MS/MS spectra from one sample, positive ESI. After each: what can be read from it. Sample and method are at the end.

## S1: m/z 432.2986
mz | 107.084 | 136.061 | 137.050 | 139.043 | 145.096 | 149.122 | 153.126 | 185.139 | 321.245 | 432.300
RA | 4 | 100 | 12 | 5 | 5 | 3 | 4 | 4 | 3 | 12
assignment | - | C5H6N5+ | - | - | C6H13N2O2+ | - | - | - | - | precursor
Result: Likely formula C23H37N5O3 ([M+H]+, ion C23H38N5O3+). RT 301 s.
Possible structures for C23H37N5O3 [M+H]+ (probability): 0.15 O=C(O)CCCCCCCCCCCCCCCCC(=O)Nc1ncnc2nc[nH]c12 (in silico); 0.85 none of these

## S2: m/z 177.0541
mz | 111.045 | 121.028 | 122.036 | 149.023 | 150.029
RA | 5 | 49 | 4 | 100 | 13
assignment | - | C7H5O2+ loss of C3H4O | - | C8H5O3+ loss of C2H4 | -
Result: Tentatively Monoethyl phthalate, CCOC(=O)c1ccccc1C(=O)O (C10H10O4, [M+H-H2O]+). Class: Benzene and substituted derivatives. RT 293 s.
Possible structures for C10H10O4 [M+H-H2O]+ (probability): 0.60 Monoethyl phthalate, CCOC(=O)c1ccccc1C(=O)O; 0.40 none of these

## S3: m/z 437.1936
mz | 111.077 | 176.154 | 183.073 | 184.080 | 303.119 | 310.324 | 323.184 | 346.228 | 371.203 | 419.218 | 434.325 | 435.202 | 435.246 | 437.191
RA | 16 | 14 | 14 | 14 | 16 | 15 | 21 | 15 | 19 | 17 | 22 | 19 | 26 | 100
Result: Best ion formula, uncertain: C24H30NaO6+. This scan alone may not settle the call. RT 334 s.

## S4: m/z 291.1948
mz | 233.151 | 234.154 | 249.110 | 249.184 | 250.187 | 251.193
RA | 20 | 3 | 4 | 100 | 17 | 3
assignment | C15H21O2+ loss of C3H6O | - | - | C16H25O2+ loss of C2H2O | - | -
Result: Ion formula C18H27O3+; adduct and structure open. This scan alone may not settle the call. RT 348 s.
Possible structures (probability): 0.07 COC(=O)CC(O)c1cc(C(C)(C)C)c(O)c(C(C)(C)C)c1 as [M+H-H2O]+; 0.04 1-(3,5-ditert-butyl-4-hydroxyphenyl)butane-1,3-dione, CC(=O)CC(=O)c1cc(C(C)(C)C)c(O)c(C(C)(C)C)c1 as [M+H]+; 0.89 none of these

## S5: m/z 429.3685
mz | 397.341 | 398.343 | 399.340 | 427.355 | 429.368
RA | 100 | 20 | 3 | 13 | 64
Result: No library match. Candidate ion formulas, none certain: C24H49N2O4+ (score 0.28, explains 44%). Losses from the precursor: CH4O to 397.341. RT 333 s.

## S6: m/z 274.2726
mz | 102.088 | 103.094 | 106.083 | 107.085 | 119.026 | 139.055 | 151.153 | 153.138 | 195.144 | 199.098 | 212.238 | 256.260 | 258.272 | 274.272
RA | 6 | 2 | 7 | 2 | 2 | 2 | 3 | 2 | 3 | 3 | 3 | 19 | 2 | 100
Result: Ion formula C16H36NO2+; adduct and structure open. This scan alone may not settle the call. RT 284 s.

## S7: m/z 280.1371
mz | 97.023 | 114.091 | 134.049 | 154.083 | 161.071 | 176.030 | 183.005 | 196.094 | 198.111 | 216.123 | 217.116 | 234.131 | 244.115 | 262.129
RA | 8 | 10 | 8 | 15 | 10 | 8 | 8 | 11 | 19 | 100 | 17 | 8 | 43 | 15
assignment | - | C6H12NO+ | - | - | - | - | - | - | C10H16NO3+ loss of CH6O4 | C10H18NO4+ loss of CH2O2 + H2O | - | - | C11H18NO5+ loss of 2 H2O | C11H20NO6+ loss of H2O
Result: Best ion formula, uncertain: C11H22NO7+. RT 19 s.
Possible structures for C11H21NO7 [M+H]+ (probability): 0.30 CC(C)C(NCC(=O)C(O)C(O)C(O)CO)C(=O)O; 0.08 N-(1-Deoxy-1-fructosyl)valine, CC(C)C(NCC1(O)OC(CO)C(O)C1O)C(=O)O; 0.04 N-(1-deoxy-fructopyranos-1-yl)-valine betaine, CC(C)C(NCC1(O)OCC(O)C(O)C1O)C(=O)O; 0.58 none of these

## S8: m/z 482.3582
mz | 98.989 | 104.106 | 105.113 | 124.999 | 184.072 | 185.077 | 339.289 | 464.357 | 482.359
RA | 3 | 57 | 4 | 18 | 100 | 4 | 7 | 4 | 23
assignment | - | C5H14NO+ | - | C2H6O4P+ | C5H15NO4P+ | - | C21H39O3+ | - | precursor
Result: Probably LPC O-16:0, C24H52NO6P, as [M+H]+. RT 359 s.

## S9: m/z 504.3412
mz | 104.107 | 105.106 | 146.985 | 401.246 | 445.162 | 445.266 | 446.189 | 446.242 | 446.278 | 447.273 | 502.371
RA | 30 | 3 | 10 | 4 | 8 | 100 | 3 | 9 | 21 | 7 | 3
assignment | C5H14NO+ | - | - | - | - | C21H43NaO6P+ loss of C3H9N | - | - | - | - | -
Result: Probably LPC O-16:0, C24H52NO6P, as [M+Na]+. Another ion of the same compound would help confirm this. RT 362 s.

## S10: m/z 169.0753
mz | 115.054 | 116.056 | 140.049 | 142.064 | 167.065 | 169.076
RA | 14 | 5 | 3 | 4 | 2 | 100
assignment | C9H7+ loss of C2H2N2 | - | C10H6N+ loss of CH3N | C10H8N+ loss of HCN | - | precursor
Result: Tentatively Norharman, c1ccc2c(c1)[nH]c1cnccc12 (C11H8N2, [M+H]+). RT 153 s.
Possible structures for C11H8N2 [M+H]+ (probability): 0.51 Norharman, c1ccc2c(c1)[nH]c1cnccc12; 0.04 5-Carboline, c1ccc2c(c1)[nH]c1ccncc12; 0.45 none of these

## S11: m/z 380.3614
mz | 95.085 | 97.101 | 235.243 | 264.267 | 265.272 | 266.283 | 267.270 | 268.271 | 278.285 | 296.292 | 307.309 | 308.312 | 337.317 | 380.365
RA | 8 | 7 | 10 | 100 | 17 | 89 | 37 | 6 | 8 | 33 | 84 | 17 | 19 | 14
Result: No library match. Candidate ion formulas, none certain: C23H46N3O+ (score 0.31, explains 67%). By mass alone: 97.101 C7H13+, 95.085 C7H11+. RT 363 s.

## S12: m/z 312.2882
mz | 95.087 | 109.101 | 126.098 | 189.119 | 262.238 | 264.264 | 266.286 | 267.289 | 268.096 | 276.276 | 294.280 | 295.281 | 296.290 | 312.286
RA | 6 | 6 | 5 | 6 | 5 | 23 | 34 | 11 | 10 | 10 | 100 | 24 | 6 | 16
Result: Ion formula C19H38NO2+; adduct and structure open. This scan alone may not settle the call. RT 314 s.

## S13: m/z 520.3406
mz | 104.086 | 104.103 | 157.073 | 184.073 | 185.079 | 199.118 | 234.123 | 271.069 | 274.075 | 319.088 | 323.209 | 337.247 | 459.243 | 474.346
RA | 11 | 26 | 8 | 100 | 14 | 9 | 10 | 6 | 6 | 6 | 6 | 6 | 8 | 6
assignment | - | - | - | - | - | - | C10H21NO3P+ | - | - | - | - | C17H38O4P+ | - | -
Result: Probably LPC 18:2, C26H50NO7P, as [M+H]+. RT 346 s.

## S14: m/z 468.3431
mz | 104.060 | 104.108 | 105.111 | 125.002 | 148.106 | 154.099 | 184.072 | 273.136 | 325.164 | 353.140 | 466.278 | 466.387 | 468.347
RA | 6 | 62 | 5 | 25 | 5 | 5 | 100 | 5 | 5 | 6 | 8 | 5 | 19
assignment | - | - | - | - | - | - | C5H15NO4P+ | - | - | - | - | - | precursor
Result: A weak lead: LPC O-15:0, C23H50NO6P, [M+H]+. RT 346 s.

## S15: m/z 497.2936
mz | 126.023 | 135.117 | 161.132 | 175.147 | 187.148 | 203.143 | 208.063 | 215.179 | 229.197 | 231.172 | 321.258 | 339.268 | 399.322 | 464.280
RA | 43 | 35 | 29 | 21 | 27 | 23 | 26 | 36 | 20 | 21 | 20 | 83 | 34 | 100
assignment | - | C10H15+ | C12H17+ | C13H19+ | C14H19+ | C14H19O+ | - | C16H23+ | C14H29S+ | C16H23O+ | C21H37S+ | - | C27H43O2+ loss of H2O4S | -
Result: Likely formula C27H48O8S ([M+H-2H2O]+, ion C27H45O6S+). Class: Steroids and steroid derivatives. This scan alone may not settle the call. RT 290 s.
Possible structures for C27H48O8S [M+H-2H2O]+ (probability): 0.04 CC(COS(=O)(=O)O)C(O)CCC(C)C1CCC2C3C(O)CC4CC(O)CCC4(C)C3CC(O)C12C; 0.03 CC(CO)C(CCC(C)C1CCC2C3C(O)CC4CC(O)CCC4(C)C3CC(O)C12C)OS(=O)(=O)O (in silico); 0.03 5b-Cyprinol sulfate, CC(CCCC(CO)COS(=O)(=O)O)C1CCC2C3C(O)CC4CC(O)CCC4(C)C3CC(O)C12C; 0.90 none of these

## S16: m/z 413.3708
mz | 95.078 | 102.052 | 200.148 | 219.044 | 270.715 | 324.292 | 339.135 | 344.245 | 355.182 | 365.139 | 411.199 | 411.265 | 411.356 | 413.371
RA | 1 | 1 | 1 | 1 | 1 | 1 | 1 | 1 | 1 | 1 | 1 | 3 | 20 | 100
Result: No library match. Candidate ion formulas, none certain: C24H49N2O3+ (score 0.16, explains 32%). RT 349 s.

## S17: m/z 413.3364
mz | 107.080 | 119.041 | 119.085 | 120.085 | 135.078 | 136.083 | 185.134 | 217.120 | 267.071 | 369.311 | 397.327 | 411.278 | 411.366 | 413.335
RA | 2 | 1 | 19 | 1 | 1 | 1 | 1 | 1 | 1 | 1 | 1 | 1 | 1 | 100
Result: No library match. Candidate ion formulas, none certain: C23H45N2O4+ (score 0.22, explains 49%). By mass alone: 119.085 C9H11+, 107.080 C3H11N2O2+. RT 325 s.

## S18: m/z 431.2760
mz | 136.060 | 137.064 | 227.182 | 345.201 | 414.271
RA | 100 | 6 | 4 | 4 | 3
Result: Ion formula C24H40NaO5+; adduct and structure open. This scan alone may not settle the call. Some main peaks are unassigned, so the spectrum may be mixed. RT 300 s.

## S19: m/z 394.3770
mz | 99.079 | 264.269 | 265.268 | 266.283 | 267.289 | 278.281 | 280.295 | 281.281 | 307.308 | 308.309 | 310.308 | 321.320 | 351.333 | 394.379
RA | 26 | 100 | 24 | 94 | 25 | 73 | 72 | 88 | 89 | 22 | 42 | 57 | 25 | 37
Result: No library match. Candidate ion formulas, none certain: C24H48N3O+ (score 0.27, explains 70%). RT 373 s.

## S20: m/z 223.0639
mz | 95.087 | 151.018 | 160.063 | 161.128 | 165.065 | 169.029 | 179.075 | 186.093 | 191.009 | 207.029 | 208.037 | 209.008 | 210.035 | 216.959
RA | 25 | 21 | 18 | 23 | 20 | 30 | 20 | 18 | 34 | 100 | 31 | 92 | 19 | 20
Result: Likely siloxane background ion. This scan alone may not settle the call. RT 280 s.

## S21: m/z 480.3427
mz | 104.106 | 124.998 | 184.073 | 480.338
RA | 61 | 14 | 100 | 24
assignment | C5H14NO+ | - | C5H15NO4P+ | precursor
Result: Likely formula C24H50NO6P ([M+H]+, ion C24H51NO6P+). Class: Glycerophospholipids. RT 339 s.

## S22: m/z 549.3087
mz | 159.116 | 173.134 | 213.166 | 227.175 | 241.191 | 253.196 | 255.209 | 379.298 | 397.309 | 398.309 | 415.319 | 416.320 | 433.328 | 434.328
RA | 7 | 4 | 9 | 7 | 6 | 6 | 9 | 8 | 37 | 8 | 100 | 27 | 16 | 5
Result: Ion formula C27H49O9S+; adduct and structure open. This scan alone may not settle the call. Some main peaks are unassigned, so the spectrum may be mixed. RT 276 s.

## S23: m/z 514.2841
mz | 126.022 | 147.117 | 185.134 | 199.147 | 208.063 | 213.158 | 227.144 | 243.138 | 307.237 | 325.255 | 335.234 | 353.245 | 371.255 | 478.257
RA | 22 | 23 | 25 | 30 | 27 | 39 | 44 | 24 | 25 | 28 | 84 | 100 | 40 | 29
assignment | C2H8NO3S+ | C11H15+ | C11H21S+ | C15H19+ | C7H14NO4S+ | - | C13H23OS+ | C16H19O2+ | - | C20H37OS+ | C24H31O+ | C24H33O2+ | C24H35O3+ | C26H40NO5S+ loss of 2 H2O
Result: Best ion formula, uncertain: C26H44NO7S+. Class: Steroids and steroid derivatives. This scan alone may not settle the call. RT 243 s.
Possible structures for C26H43NO7S [M+H]+ (probability): 0.22 CC(CCC(=O)NCCS(=O)(=O)O)C1CCC2C3C(=CC(O)C12C)C1(C)CCC(O)CC1CC3O; 0.04 CC(CCC(=O)NCCS(=O)(=O)O)C1CCC23C4C(CC(O)C12C)C1(C)CCC(O)CC1CC43O; 0.74 none of these

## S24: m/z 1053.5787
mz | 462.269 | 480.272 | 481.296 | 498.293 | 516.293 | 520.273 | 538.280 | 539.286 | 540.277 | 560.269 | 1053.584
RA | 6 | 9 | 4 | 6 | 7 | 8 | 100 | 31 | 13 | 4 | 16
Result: Ion formula C52H90N2NaO14S2+; adduct and structure open. Some main peaks are unassigned, so the spectrum may be mixed. RT 260 s.

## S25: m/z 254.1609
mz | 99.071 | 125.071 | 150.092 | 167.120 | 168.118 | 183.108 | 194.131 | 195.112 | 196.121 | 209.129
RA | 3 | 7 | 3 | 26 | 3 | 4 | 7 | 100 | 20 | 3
assignment | - | C6H9N2O+ | - | - | - | - | - | C10H15N2O2+ loss of CH5N3 | - | -
Result: [M+H]+ of C11H19N5O2; a weak lead is Verpacamide A, NC(N)=NCCCC1NC(=O)C2CCCN2C1=O or something close to it. This scan alone may not settle the call. RT 27 s.
Possible structures for C11H19N5O2 [M+H]+ (probability): 0.57 Verpacamide A, NC(N)=NCCCC1NC(=O)C2CCCN2C1=O; 0.43 none of these

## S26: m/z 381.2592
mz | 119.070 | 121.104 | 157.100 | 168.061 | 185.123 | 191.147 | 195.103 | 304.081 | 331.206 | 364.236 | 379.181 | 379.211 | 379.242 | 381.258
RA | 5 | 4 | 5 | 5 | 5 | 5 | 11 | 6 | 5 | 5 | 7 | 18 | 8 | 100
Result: Ion formula C20H38NaO5+; adduct and structure open. Another ion of the same compound would help confirm this. RT 317 s.

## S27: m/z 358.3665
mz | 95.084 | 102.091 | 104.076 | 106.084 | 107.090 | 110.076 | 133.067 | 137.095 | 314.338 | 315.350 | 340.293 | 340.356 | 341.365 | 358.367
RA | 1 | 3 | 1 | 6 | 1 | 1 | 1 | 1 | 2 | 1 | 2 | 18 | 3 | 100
assignment | C7H11+ | C5H12NO+ | - | - | - | - | - | - | C20H44NO+ loss of C2H4O | - | - | C22H46NO+ loss of H2O | - | precursor
Result: Ion formula C22H48NO2+; adduct and structure open. This scan alone may not settle the call. RT 366 s.
Possible structures for C22H44O2 [M+NH4]+ (probability): 0.12 behenic-acid, CCCCCCCCCCCCCCCCCCCCCC(=O)O; 0.88 none of these

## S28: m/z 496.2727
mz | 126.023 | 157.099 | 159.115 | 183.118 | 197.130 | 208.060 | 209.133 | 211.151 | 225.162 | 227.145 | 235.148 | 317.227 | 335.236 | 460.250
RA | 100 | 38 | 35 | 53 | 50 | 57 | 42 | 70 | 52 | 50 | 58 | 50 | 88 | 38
assignment | - | - | - | C11H19S+ | C15H17+ | C10H10NO4+ | C16H17+ | C13H23S+ | C17H21+ | C13H23OS+ | C18H19+ | - | - | C26H38NO4S+ loss of 2 H2O
Result: Ion formula C26H42NO6S+; adduct and structure open. Class: Steroids and steroid derivatives. RT 253 s.

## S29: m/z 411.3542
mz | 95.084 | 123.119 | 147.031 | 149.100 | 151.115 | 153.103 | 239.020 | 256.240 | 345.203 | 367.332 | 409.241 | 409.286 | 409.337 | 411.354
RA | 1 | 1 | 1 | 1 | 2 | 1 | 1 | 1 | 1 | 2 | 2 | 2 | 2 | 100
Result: Best ion formula, uncertain: C24H47N2O3+. This scan alone may not settle the call. RT 345 s.

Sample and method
Source given for the study: animalia
Instrument: maXis
Preparation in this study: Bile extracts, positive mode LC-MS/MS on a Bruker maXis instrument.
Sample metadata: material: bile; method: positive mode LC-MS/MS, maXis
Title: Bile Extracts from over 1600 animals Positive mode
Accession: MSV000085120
